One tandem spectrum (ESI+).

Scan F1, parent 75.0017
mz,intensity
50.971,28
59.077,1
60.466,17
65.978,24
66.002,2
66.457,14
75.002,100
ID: Reads as inorganic or metal-containing ion. A better scan would help confirm this. Confidence 0.70. Retention time: 24.0 min.

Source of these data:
Source: Mus musculus
MS platform: 6545 Q-TOF LC/MS
Health: ARDS model
Material: bronchoalveolar lavage fluid
Latitude and longitude as deposited: 40.00 N, 83.02 W
Extract: chloroform-methanol-water (1:3:1)
Treatment: LPS-induced ARDS, no EV
Project: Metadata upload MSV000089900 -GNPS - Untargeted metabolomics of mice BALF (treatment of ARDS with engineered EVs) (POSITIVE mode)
